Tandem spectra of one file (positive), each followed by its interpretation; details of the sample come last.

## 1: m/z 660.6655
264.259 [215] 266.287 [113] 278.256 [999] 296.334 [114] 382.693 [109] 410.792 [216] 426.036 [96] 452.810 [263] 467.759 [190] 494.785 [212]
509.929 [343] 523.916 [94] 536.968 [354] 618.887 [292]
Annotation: Best ion formula, uncertain: C44H86NO2+. Much of the strong signal is not assigned to this ion. tR 36.6 min.

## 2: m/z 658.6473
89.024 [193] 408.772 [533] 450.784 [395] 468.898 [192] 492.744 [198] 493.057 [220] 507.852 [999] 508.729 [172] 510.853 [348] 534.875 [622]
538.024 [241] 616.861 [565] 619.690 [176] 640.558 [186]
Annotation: Reads as inorganic or metal-containing ion. tR 36.7 min.

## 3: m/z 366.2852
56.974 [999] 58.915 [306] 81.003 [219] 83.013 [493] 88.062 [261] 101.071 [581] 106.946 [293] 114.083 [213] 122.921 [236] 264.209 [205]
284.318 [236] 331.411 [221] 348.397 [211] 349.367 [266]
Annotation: Unassigned. tR 36.7 min.

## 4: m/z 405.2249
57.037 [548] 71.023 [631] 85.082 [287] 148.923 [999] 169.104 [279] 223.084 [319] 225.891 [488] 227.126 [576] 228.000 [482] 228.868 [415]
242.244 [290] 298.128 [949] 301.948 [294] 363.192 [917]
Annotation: No confident match or formula. tR 36.7 min.

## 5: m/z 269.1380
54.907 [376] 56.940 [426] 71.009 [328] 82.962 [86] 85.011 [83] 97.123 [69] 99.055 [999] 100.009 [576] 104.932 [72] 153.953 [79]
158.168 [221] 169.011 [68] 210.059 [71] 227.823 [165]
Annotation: Not annotated. tR 36.7 min.

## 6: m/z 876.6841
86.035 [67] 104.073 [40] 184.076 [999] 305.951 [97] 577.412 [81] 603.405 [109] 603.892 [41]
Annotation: Probably PC O-44:6, C52H94NO7P, as [M+H]+. tR 36.7 min.
Peak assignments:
- 603.405: C35H58NO5P+•
- 184.076: C12H10NO+

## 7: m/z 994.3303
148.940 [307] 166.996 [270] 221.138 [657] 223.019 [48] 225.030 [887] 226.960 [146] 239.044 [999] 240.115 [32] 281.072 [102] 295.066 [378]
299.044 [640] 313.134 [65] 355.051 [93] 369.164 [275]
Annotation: Reads as siloxane background ion. A better scan would help confirm this. tR 36.7 min.

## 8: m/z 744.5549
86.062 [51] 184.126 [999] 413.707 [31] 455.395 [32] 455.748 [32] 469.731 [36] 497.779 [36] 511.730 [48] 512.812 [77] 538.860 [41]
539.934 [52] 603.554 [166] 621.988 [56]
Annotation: Composition C41H79NO8P+; not identified further. A better scan would help confirm this. tR 36.7 min.

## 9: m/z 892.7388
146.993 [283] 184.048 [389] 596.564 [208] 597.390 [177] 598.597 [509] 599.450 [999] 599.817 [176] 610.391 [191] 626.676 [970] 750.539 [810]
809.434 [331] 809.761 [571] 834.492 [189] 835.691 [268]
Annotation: Best ion formula, uncertain: C57H98NO6+. tR 36.7 min.

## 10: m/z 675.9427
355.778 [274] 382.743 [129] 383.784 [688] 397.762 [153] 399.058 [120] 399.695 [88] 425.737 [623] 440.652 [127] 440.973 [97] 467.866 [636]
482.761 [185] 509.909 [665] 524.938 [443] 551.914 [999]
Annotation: Reads as inorganic or metal-containing ion. tR 36.7 min.

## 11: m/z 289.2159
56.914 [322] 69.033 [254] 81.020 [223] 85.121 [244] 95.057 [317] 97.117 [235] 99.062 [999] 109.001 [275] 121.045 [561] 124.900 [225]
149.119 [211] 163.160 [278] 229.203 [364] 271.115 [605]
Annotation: No confident match or formula. tR 36.8 min.

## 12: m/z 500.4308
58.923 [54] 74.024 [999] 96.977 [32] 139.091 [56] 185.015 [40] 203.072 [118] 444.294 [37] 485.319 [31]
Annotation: Best ion formula, uncertain: C29H58NO5+. tR 36.8 min.
Peak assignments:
- 74.024: C2H4NO2+

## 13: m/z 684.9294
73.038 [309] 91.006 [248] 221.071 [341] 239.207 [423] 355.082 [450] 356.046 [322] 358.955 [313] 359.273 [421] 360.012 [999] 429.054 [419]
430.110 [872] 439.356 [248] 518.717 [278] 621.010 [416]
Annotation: Unassigned. tR 36.8 min.

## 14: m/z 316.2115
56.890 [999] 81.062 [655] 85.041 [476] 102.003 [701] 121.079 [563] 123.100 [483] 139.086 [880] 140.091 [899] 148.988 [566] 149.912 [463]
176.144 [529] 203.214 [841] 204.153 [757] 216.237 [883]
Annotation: Unknown. tR 36.8 min.

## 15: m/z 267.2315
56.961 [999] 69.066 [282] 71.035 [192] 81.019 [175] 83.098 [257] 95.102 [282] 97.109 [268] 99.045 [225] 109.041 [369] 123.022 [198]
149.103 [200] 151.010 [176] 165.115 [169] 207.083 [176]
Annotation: Unknown. tR 36.8 min.

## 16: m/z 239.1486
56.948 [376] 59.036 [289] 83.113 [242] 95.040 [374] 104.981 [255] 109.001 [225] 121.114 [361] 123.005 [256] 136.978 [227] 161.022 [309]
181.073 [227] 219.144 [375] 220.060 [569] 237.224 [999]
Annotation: No confident match or formula. tR 36.8 min.

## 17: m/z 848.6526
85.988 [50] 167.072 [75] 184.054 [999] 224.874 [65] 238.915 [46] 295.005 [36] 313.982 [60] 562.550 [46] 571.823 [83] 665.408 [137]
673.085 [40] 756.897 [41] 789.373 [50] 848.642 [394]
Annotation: Best ion formula, uncertain: C50H91NO7P+. A better scan would help confirm this. Much of the strong signal is not assigned to this ion. tR 36.8 min.

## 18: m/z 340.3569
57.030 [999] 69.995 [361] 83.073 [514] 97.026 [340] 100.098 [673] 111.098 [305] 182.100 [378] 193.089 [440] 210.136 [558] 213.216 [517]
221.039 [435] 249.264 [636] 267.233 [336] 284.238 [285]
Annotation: No annotation. tR 36.8 min.

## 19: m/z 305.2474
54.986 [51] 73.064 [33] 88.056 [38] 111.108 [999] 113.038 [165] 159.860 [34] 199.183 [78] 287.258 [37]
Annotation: Best ion formula, uncertain: C20H33O2+. Much of the strong signal is not assigned to this ion. tR 36.8 min.

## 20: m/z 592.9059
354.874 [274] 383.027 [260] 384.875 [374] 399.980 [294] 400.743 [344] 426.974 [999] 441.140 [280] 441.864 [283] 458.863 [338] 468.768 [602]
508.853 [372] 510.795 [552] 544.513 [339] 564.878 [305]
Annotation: Reads as inorganic or metal-containing ion. tR 36.8 min.

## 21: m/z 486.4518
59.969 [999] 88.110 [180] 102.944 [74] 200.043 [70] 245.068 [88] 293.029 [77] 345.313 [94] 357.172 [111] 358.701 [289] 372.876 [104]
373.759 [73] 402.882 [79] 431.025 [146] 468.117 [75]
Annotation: Best ion formula, uncertain: C29H60NO4+. Much of the strong signal is not assigned to this ion. tR 36.9 min.

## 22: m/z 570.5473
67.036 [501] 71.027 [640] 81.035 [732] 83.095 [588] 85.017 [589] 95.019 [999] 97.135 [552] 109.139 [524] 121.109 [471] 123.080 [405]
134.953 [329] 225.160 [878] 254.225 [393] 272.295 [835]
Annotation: No annotation. tR 36.9 min.

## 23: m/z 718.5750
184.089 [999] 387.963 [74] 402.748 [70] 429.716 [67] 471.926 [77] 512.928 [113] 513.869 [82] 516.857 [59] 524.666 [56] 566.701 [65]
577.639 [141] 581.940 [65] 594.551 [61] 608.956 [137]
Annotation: Best ion formula, uncertain: C40H81NO7P+. tR 36.9 min.

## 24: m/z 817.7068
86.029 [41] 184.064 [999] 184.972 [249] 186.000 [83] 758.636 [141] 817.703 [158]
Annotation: Best ion formula, uncertain: C47H96N2O6P+. The selected precursor is its M+2 isotope peak. tR 36.9 min.

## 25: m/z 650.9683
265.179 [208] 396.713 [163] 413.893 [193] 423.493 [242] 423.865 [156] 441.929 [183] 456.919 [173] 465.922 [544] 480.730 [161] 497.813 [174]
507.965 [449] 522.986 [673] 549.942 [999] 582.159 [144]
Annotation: Reads as inorganic or metal-containing ion. tR 36.9 min.

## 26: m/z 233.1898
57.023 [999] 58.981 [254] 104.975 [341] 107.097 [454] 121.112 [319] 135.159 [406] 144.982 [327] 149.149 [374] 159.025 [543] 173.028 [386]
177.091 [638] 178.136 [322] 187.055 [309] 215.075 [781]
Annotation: Unknown. tR 37.0 min.

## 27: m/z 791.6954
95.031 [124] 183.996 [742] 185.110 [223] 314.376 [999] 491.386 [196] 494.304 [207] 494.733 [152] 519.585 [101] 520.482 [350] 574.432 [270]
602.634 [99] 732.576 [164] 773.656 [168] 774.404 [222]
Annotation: Best ion formula, uncertain: C49H92NO6+. The selected precursor is its M+1 isotope peak. tR 37.0 min.

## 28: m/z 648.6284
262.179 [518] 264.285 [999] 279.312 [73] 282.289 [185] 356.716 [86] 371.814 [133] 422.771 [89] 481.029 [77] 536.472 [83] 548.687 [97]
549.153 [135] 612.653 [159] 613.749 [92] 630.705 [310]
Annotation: Best ion formula, uncertain: C42H82NO3+. tR 37.0 min.

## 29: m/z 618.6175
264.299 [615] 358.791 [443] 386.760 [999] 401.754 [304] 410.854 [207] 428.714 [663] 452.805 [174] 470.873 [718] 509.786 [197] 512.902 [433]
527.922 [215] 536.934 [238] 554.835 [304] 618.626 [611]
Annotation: Reads as inorganic or metal-containing ion. tR 37.0 min.

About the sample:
Sample origin: Homo sapiens
Instrument: Orbitrap Eclipse
Preparation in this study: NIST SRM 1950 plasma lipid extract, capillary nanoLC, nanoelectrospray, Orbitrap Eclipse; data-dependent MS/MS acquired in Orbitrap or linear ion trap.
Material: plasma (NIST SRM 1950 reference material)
Method: MS/MS in quadrupole linear ion trap
Title: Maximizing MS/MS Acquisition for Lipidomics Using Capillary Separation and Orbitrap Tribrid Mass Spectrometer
Keywords: lipidomics, nanoLC, tribrid instrument
